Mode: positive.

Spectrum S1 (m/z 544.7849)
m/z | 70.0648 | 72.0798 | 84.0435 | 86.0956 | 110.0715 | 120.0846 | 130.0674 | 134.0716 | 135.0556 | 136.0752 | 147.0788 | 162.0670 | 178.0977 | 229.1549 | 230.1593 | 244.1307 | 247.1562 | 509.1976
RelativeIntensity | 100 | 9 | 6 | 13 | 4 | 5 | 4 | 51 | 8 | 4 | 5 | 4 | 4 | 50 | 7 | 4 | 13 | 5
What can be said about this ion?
Low-mass fragments fit 134.0716 C7H8N3+, 70.0648 C4H8N+. Possible markers: 70.0648 (proline immonium). Retention 10.3 min.

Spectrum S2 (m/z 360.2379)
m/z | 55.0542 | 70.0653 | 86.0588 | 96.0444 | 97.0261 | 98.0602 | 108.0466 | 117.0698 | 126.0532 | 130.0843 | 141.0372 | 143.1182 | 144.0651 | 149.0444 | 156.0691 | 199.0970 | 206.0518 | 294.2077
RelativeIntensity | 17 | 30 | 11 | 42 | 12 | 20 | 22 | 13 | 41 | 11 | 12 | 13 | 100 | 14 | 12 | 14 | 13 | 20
ann | C4H7+ | C4H8N+ | - | C5H6NO+ | - | C5H8NO+ | - | C9H9+ | - | - | - | - | C6H10NO3+ | C5H9O5+ | - | C10H15O4+ | - | C17H28NO3+ (loss of CH6O3)
Identity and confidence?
Ion formula probably C18H34NO6+. Retention 11.1 min.

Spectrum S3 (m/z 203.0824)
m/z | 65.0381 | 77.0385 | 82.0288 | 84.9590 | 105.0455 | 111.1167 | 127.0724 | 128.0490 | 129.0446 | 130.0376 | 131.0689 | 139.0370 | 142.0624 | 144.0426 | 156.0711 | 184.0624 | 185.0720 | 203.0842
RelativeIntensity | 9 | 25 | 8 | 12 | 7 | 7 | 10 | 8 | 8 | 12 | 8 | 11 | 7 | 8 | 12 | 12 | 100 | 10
ann | C5H5+ | C6H5+ | C4H4NO+ | - | C6H5N2+ (loss of C5H6O2) | - | - | C9H6N+ (loss of C2H5NO2) | C8H5N2+ (loss of C3H6O2) | - | - | - | - | - | - | C11H8N2O+• | C11H9N2O+ (loss of H2O) | precursor
Annotation?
[M+H]+ of C11H10N2O2; best candidate, uncertain: Vasicinone, O=c1c2ccccc2nc2n1CCC2O. Retention 10.8 min.
Possible structures for C11H10N2O2 [M+H]+ (probability): Vasicinone, O=c1c2ccccc2nc2n1CCC2O 0.58 | not listed 0.42

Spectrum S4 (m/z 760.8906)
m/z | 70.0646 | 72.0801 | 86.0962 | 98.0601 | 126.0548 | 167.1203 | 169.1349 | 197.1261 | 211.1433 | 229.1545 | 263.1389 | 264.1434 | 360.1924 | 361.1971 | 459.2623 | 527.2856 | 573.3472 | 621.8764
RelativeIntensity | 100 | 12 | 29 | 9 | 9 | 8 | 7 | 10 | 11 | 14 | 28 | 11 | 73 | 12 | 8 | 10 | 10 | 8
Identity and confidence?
Low-mass fragments fit 98.0601 C5H8NO+, 86.0962 C5H12N+, 70.0646 C4H8N+. Possible markers: 86.0962 (leucine or isoleucine immonium), 70.0646 (proline immonium). Retention 10.8 min.

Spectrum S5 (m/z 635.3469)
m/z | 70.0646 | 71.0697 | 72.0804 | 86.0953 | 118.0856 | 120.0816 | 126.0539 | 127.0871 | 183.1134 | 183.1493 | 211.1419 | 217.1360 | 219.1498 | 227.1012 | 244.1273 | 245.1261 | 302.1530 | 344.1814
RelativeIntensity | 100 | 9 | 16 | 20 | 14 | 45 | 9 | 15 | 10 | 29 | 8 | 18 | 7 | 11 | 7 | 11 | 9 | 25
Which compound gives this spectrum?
Low-mass fragments fit 127.0871 C6H11N2O+, 120.0816 C8H10N+, 72.0804 C4H10N+, 70.0646 C4H8N+. Possible markers: 120.0816 (phenylalanine immonium), 70.0646 (proline immonium). Retention 11.0 min.

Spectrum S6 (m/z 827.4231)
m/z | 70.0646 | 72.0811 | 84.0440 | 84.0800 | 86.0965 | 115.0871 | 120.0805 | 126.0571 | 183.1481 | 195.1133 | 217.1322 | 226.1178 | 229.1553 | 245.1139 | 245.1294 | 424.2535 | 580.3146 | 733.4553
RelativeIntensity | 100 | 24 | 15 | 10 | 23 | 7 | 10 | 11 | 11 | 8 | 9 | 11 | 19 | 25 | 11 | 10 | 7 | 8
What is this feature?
Low-mass fragments fit 120.0805 C8H10N+, 115.0871 C5H11N2O+, 86.0965 C5H12N+, 84.0440 C4H6NO+, 72.0811 C4H10N+, 70.0646 C4H8N+. Possible markers: 86.0965 (leucine or isoleucine immonium), 70.0646 (proline immonium). Retention 10.9 min.

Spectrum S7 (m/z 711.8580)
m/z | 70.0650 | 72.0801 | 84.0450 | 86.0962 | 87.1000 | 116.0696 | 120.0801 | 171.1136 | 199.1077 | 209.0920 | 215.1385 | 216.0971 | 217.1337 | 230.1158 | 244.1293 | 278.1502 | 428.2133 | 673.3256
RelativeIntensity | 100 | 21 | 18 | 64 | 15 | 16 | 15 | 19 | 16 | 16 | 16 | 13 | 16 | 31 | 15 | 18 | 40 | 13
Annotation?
Low-mass fragments fit 171.1136 C8H15N2O2+, 86.0962 C5H12N+, 84.0450 C4H6NO+, 70.0650 C4H8N+. Possible markers: 86.0962 (leucine or isoleucine immonium), 84.0450 (glutamate or glutamine fragment), 70.0650 (proline immonium). Retention 10.3 min.

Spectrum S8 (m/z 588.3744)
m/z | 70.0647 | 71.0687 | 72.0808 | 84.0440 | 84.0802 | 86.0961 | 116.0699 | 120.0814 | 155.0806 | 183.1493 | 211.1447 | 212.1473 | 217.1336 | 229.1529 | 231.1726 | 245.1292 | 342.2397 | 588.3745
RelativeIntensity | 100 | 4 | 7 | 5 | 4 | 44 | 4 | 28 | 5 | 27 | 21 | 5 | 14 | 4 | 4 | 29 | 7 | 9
ann | C4H8N+ | - | C4H10N+ | C4H6NO+ | - | C5H12N+ | C5H10NO2+ | C8H10N+ | - | C10H19N2O+ | C11H19N2O2+ | - | C13H17N2O+ | - | - | C14H17N2O2+ | C17H32N3O4+ | precursor
Annotation?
Tentatively CCC(C)C(NC(=O)C1CCCN1C(=O)C(N)Cc1ccccc1)C(=O)NC(CC(C)C)C(=O)NC(C(=O)O)C(C)C or a related isomer (C31H49N5O6, [M+H]+). Likely class: Polypeptides. Retention 10.2 min.
Possible structures for C31H49N5O6 [M+H]+ (probability): CCC(C)C(NC(=O)C(NC(=O)C1CCCN1C(=O)C(N)Cc1ccccc1)C(C)CC)C(=O)NC(C(=O)O)C(C)C 0.30 | CCC(C)C(NC(=O)C1CCCN1C(=O)C(N)Cc1ccccc1)C(=O)NC(CC(C)C)C(=O)NC(C(=O)O)C(C)C 0.08 | not listed 0.62

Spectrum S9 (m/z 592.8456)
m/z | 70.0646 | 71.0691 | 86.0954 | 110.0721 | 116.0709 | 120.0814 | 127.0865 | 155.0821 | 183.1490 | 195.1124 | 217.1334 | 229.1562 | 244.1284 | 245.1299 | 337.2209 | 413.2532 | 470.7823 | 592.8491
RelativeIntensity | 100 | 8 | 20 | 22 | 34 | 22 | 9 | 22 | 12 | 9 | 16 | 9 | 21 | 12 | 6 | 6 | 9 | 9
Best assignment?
Low-mass fragments fit 155.0821 C7H11N2O2+, 127.0865 C6H11N2O+, 120.0814 C8H10N+, 116.0709 C5H10NO2+, 70.0646 C4H8N+. Possible markers: 120.0814 (phenylalanine immonium), 70.0646 (proline immonium). Retention 10.3 min.

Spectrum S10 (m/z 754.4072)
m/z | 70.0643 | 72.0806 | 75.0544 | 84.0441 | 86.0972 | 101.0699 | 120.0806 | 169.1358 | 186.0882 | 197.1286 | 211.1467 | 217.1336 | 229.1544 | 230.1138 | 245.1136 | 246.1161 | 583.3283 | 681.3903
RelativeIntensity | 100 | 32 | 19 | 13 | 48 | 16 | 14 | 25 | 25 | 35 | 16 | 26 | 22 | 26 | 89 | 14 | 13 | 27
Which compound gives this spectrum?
Low-mass fragments fit 120.0806 C8H10N+, 84.0441 C4H6NO+, 72.0806 C4H10N+. Retention 10.2 min.

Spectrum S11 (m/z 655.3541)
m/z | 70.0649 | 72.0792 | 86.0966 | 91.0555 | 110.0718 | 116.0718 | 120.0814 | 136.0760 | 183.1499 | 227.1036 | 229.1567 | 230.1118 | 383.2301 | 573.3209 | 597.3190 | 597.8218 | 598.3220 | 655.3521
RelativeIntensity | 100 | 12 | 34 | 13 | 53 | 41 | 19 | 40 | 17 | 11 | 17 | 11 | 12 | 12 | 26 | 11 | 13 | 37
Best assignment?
Low-mass fragments fit 136.0760 C8H10NO+, 120.0814 C8H10N+, 86.0966 C5H12N+, 70.0649 C4H8N+. Possible markers: 136.0760 (tyrosine immonium), 120.0814 (phenylalanine immonium), 86.0966 (leucine or isoleucine immonium). Retention 10.3 min.

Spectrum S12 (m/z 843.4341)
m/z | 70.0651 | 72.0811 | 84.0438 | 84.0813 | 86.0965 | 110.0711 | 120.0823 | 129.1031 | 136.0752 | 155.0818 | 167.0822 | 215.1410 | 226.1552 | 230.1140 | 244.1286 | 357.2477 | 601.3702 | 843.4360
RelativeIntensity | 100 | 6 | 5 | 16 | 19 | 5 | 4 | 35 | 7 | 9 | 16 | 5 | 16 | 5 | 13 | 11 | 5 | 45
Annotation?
Low-mass fragments fit 167.0822 C8H11N2O2+, 155.0818 C7H11N2O2+, 129.1031 C6H13N2O+, 110.0711 C5H8N3+, 86.0965 C5H12N+, 84.0813 C5H10N+, 72.0811 C4H10N+, 70.0651 C4H8N+. Possible markers: 86.0965 (leucine or isoleucine immonium), 84.0813 (lysine or pipecolate immonium), 70.0651 (proline immonium). Retention 10.1 min.

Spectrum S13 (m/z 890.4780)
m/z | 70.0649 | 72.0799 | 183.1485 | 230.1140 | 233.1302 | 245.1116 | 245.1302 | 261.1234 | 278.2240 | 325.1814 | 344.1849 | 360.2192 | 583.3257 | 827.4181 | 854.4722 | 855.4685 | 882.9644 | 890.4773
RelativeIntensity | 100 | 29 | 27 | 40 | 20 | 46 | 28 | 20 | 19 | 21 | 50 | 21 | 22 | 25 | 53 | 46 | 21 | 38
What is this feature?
Low-mass fragments fit 70.0649 C4H8N+. Possible markers: 70.0649 (proline immonium). Retention 10.8 min.

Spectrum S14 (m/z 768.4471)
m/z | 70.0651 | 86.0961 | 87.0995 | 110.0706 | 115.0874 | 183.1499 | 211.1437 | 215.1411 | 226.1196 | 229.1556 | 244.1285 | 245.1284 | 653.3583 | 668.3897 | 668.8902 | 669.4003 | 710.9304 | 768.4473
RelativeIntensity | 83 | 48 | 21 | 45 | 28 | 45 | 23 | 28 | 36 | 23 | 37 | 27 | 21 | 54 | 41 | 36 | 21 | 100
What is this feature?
Low-mass fragments fit 115.0874 C5H11N2O+, 86.0961 C5H12N+, 70.0651 C4H8N+. Possible markers: 86.0961 (leucine or isoleucine immonium), 70.0651 (proline immonium). Retention 10.3 min.

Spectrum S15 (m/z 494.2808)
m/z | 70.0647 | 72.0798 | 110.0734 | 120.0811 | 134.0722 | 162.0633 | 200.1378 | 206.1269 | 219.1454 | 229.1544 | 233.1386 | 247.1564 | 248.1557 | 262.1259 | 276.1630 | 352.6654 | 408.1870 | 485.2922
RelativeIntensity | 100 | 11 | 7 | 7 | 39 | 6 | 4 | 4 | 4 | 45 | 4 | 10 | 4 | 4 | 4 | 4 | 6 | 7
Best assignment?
Low-mass fragments fit 120.0811 C8H10N+, 70.0647 C4H8N+. Possible markers: 70.0647 (proline immonium). Retention 10.9 min.

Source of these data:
Organism or sample type: Pseudomonas aeruginosa
Instrument: timsTOF Pro
Preparation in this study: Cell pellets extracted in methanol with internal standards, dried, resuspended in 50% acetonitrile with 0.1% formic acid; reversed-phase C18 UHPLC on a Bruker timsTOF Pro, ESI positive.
This injection: material: bacterial cell pellet; extract: methanol; time: grown to OD600 about 2; medium: LB medium; method: reversed-phase C18 LC-MS, ESI positive, timsTOF Pro; strain: isolate ESP027
Study: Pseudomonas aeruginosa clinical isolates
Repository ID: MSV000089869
